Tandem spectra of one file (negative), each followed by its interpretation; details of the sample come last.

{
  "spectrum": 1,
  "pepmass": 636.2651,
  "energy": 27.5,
  "peaks": {"55.0188": [15.8, "C3H3O-"],"59.0138": [89.7, "C2H3O2-"],"71.0138": [18.6, "C3H3O2-"],"73.0295": [15.8, "C3H5O2-"],"83.0137": [5.7, "C4H3O2-"],"85.0295": [5.9, "C4H5O2-"],"89.0245": [8.8, "C3H5O3-"],"101.0244": [17.0, "C4H5O3-"],"112.0167": [31.3, "C5H4O3-•"],"113.0245": [20.0, "C5H5O3-"],"127.0401": [27.5, "C6H7O3-"],"144.0063": [13.3, "C5H4O5-•"],"161.0440": 3.4,"300.0807": 3.4,"448.1967": [5.9, "C23H30NO8-"],"466.2078": [5.5, "C23H32NO9-"],"505.1515": [5.5, "C28H25O9-"],"508.2201": [8.8, "C25H34NO10-"],"562.2288": [6.6, "C28H36NO11-"],"576.2450": [58.1, "C29H38NO11-"],"594.2554": [26.5, "C29H40NO12-"],"636.2651": [100.0, "C31H42NO13- (precursor)"]}
}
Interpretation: Best ion formula, uncertain: C31H42NO13-. Estimated probability 0.77.

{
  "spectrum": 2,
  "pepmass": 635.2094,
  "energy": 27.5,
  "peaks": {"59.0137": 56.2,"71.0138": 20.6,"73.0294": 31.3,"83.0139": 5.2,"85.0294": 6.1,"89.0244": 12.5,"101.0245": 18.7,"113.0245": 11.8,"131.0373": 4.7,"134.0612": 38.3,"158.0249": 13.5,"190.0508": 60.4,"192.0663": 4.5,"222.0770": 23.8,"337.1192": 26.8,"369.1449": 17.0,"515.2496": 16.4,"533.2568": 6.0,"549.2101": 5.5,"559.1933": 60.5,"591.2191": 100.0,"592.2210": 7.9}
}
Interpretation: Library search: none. Ranked ion formulas (unconfirmed): C29H35N2O14-, score 0.62. If right, neutral C29H36N2O14, [M-H]-. Under C29H35N2O14-: peaks explained: 591.2191 C28H35N2O12-, 559.1933 C27H31N2O11-, 549.2101 C26H33N2O11-, 369.1449 C20H21N2O5-, 337.1192 C19H17N2O4-, 222.0770 C11H12NO4-, 192.0663 C10H10NO3-, 190.0508 C10H8NO3-, 134.0612 C8H8NO-, 113.0245 C5H5O3-, 101.0245 C4H5O3-, 89.0244 C3H5O3-, 85.0294 C4H5O2-, 83.0139 C4H3O2-, 73.0294 C3H5O2-, 71.0138 C3H3O2-, 59.0137 C2H3O2-. Precursor loses CO2 to 591.2191.

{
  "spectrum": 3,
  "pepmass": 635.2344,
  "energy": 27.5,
  "peaks": {"59.0138": [100.0, "C2H3O2-"],"71.0138": [31.0, "C3H3O2-"],"85.0294": [11.1, "C4H5O2-"],"87.0089": [6.5, "C3H3O3-"],"89.0244": [27.2, "C3H5O3-"],"93.0346": [6.2, "C6H5O-"],"101.0245": [20.1, "C4H5O3-"],"113.0245": [27.4, "C5H5O3-"],"119.0351": [7.7, "C4H7O4-"],"119.0502": [11.2, "C8H7O-"],"137.0245": [21.6, "C7H5O3-"],"161.1334": [14.6, "C12H17-"],"171.1026": [24.7, "C9H15O3-"],"187.1128": [37.6, "C13H15O-"],"191.0557": [6.2, "C7H11O6-"],"201.1139": [7.3, "C10H17O4-"],"205.1232": [17.3, "C13H17O2-"],"209.1183": [16.5, "C12H17O3-"],"299.1135": [33.6, "C14H19O7-"],"487.2336": [15.7, "C27H35O8-"],"521.3338": 65.3,"591.3369": 7.2}
}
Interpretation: Best ion formula, uncertain: C31H39O14-. Estimated probability 0.63.

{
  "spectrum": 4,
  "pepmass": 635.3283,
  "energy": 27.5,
  "peaks": {"59.0138": [100.0, "C2H3O2-"],"71.0138": [35.2, "C3H3O2-"],"73.0294": [7.1, "C3H5O2-"],"85.0294": [11.0, "C4H5O2-"],"89.0244": [24.8, "C3H5O3-"],"101.0244": [23.9, "C4H5O3-"],"113.0245": [21.4, "C5H5O3-"],"119.0350": [8.0, "C4H7O4-"],"137.0244": [9.1, "C7H5O3-"],"139.0401": [12.7, "C7H7O3-"],"161.1337": [5.7, "C12H17-"],"187.1127": [9.4, "C13H15O-"],"205.1232": [6.8, "C13H17O2-"],"293.2125": [11.7, "C18H29O3-"],"299.1140": [9.1, "C14H19O7-"],"359.2794": [5.8, "C20H39O5-"],"473.2720": 5.9,"487.2344": [4.6, "C27H35O8-"],"515.3248": 8.4,"521.3300": 53.1,"591.3386": [5.2, "C29H51O12-"],"635.3270": [88.2, "C30H51O14- (precursor)"]}
}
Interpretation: Best ion formula, uncertain: C30H51O14-. Estimated probability 0.83.

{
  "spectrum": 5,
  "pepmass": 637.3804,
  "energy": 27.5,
  "peaks": {"57.0344": [5.6, "C3H5O-"],"59.0138": [44.4, "C2H3O2-"],"61.9883": 4.7,"69.0346": [5.3, "C4H5O-"],"71.0138": [24.3, "C3H3O2-"],"73.0295": [8.1, "C3H5O2-"],"83.0140": 3.9,"85.0295": [11.9, "C4H5O2-"],"89.0244": [9.8, "C3H5O3-"],"101.0244": [17.4, "C4H5O3-"],"113.0244": [22.5, "C5H5O3-"],"116.9284": 6.9,"135.0452": 3.9,"139.0400": [4.7, "C7H7O3-"],"161.0974": [5.3, "C11H13O-"],"173.0448": 3.8,"187.1130": [7.5, "C13H15O-"],"191.0560": [5.1, "C7H11O6-"],"205.1230": [5.2, "C13H17O2-"],"361.2958": [5.3, "C20H41O5-"],"523.3484": [100.0, "C26H51O10-"],"524.3526": 7.4}
}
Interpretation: Best ion formula, uncertain: C31H57O13-. Estimated probability 0.65.

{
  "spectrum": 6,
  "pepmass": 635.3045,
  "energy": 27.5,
  "peaks": {"73.0407": [13.8, "C2H5N2O-"],"87.0563": [7.3, "C3H7N2O-"],"129.0671": [10.9, "C5H9N2O2-"],"130.0621": [7.3, "C4H8N3O2-"],"144.0778": [14.5, "C5H10N3O2-"],"147.0451": [6.0, "C9H7O2-"],"164.0719": [9.8, "C9H10NO2-"],"169.0983": [7.4, "C8H13N2O2-"],"177.1034": [5.2, "C10H13N2O-"],"183.0887": [6.7, "C7H11N4O2-"],"186.0886": [9.7, "C7H12N3O3-"],"186.1245": [23.1, "C8H16N3O2-"],"201.0993": [5.3, "C7H13N4O3-"],"243.1096": 16.0,"243.1458": [5.7, "C10H19N4O3-"],"254.0950": [6.9, "C16H14O3-•"],"269.1181": [13.8, "C17H17O3-"],"347.2085": 8.9,"561.2675": [14.1, "C26H37N6O8-"],"591.2778": [35.6, "C27H39N6O9-"],"605.2932": [10.2, "C28H41N6O9-"],"635.3041": [100.0, "C29H43N6O10- (precursor)"]}
}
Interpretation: Best ion formula, uncertain: C29H43N6O10-. Estimated probability 0.58.

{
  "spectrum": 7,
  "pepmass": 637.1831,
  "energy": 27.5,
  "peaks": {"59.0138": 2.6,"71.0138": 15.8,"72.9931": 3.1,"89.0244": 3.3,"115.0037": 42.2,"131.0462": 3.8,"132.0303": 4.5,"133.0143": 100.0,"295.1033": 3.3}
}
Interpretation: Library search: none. Ranked ion formulas (unconfirmed): C35H29N2O10-, score 0.43. Fragments with one fitting formula: 115.0037 C4H3O4-, 71.0138 C3H3O2-.

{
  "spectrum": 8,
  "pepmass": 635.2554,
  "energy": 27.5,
  "peaks": {"59.0138": [100.0, "C2H3O2-"],"71.0138": [29.2, "C3H3O2-"],"73.0294": [10.7, "C3H5O2-"],"82.9542": 5.2,"85.0294": [12.1, "C4H5O2-"],"89.0244": [23.2, "C3H5O3-"],"101.0244": [18.3, "C4H5O3-"],"109.0293": [6.0, "C6H5O2-"],"113.0244": [21.0, "C5H5O3-"],"119.0351": [8.6, "C4H7O4-"],"139.0400": [4.6, "C7H7O3-"],"143.0351": [4.7, "C6H7O4-"],"161.0456": [9.3, "C6H9O5-"],"179.0559": [7.9, "C6H11O6-"],"191.0560": [5.8, "C7H11O6-"],"344.1267": [13.5, "C19H20O6-•"],"359.1497": 51.3,"521.2005": 6.5,"531.2443": [50.5, "C25H39O12-"],"532.2468": 4.3,"549.2557": [13.8, "C25H41O13-"],"591.2646": [7.4, "C27H43O14-"]}
}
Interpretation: C28H43O16-; most likely C28H44O16 as [M-H]-. No structure assigned. Estimated probability 0.90.

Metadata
Species named by the depositors: Stemona japonica
Mass spectrometer: Q Exactive
Dataset: Reference metabolome of Stemona japonica, several tissues, redundant spectra removed
